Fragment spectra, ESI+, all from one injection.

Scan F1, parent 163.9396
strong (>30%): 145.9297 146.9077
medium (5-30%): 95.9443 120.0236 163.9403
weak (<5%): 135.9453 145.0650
Likely inorganic or metal-containing ion. RT 780 s.

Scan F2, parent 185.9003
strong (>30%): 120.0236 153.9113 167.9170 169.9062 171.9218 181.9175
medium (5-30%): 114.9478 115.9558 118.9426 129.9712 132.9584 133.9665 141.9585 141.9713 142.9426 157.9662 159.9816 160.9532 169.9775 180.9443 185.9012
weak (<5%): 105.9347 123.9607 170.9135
Likely inorganic or metal-containing ion. RT 786 s.

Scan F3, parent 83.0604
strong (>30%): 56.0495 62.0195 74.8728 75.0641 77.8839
Losses from the precursor: HCN to 56.0495. C4H7N2+; most likely C4H6N2 as [M+H]+. No structure assigned. Much of the strong signal is not assigned to this ion. RT 791 s.

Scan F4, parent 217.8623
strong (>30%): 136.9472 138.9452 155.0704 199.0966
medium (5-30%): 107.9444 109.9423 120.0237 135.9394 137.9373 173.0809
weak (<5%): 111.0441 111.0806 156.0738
Likely inorganic or metal-containing ion. RT 798 s.

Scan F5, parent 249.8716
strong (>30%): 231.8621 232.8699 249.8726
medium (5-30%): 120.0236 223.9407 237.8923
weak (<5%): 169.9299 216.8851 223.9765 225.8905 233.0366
Likely inorganic or metal-containing ion. RT 805 s.

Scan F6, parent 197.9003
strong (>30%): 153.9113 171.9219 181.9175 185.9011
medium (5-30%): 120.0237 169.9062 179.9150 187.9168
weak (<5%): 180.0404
Likely inorganic or metal-containing ion. RT 809 s.

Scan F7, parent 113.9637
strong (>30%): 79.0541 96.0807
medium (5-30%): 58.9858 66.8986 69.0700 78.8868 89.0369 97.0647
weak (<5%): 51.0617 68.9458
No confident match or formula. RT 814 s.

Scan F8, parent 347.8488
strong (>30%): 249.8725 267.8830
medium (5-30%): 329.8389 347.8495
Likely inorganic or metal-containing ion. RT 815 s.

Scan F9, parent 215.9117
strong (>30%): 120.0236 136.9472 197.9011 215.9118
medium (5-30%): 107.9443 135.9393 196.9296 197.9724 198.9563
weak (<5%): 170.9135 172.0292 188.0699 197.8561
Likely inorganic or metal-containing ion. RT 819 s.

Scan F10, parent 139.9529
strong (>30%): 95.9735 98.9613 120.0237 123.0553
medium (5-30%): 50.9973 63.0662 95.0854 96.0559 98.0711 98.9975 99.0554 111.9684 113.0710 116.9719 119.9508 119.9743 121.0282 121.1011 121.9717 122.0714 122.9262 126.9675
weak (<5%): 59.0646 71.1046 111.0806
Not annotated. RT 820 s.

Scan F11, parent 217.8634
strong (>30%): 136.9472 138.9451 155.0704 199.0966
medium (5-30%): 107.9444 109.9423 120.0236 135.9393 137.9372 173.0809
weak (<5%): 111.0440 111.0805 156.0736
Likely inorganic or metal-containing ion. RT 824 s.

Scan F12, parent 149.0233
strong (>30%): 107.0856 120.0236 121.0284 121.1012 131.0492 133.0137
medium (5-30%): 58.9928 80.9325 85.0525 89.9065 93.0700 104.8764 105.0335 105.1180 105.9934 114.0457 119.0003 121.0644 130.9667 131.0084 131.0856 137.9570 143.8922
Losses from the precursor: CO to 121.0284, CO2 to 105.0335. Best ion formula, uncertain: C8H5O3+. The call may need more than this one scan. Much of the strong signal is not assigned to this ion. RT 825 s.

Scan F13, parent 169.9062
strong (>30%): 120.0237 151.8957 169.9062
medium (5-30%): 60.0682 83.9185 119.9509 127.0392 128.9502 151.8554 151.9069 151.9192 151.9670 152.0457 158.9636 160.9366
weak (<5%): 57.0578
Likely inorganic or metal-containing ion. RT 826 s.

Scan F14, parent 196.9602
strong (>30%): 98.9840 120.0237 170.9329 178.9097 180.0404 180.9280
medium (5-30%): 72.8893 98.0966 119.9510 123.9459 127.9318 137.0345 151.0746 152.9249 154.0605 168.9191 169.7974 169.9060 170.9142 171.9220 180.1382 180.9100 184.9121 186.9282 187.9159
Losses from the precursor: H3PO4 to 98.9840. RT 831 s.

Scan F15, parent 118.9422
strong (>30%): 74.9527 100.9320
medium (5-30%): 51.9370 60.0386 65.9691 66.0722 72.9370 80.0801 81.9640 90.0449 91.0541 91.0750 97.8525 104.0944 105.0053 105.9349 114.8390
Likely inorganic or metal-containing ion. RT 834 s.

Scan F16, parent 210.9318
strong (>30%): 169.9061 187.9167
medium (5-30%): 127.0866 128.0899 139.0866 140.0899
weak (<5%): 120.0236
Likely inorganic or metal-containing ion. RT 834 s.

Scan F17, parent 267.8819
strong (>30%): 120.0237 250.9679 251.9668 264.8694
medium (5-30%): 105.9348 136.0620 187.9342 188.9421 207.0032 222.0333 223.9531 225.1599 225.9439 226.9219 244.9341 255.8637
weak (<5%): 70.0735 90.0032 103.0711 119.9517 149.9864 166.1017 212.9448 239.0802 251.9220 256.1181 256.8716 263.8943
Likely inorganic or metal-containing ion. RT 838 s.

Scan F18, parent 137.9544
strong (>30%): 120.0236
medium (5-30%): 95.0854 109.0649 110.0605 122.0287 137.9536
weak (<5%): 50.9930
No annotation. RT 838 s.

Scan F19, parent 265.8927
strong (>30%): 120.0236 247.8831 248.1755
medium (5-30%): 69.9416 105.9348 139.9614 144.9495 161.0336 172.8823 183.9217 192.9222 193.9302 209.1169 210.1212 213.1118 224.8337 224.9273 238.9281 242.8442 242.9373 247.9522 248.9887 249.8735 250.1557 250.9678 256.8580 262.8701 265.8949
Likely inorganic or metal-containing ion. RT 839 s.

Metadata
Source given for the study: environmental samples
MS platform: LTQ Orbitrap Velos Pro
Sample: microcosm type: biotic; time: day 14; treatment: DBNPA biocide; material: stream water; health: hydraulic fracturing unimpacted; setting: East Elk stream
Data set: The impacts of the biocide 2-2-dibromo-3-nitrilopropionamide on microbial community structure and degradation potential in streams impacted by hydraulic fracturing activity
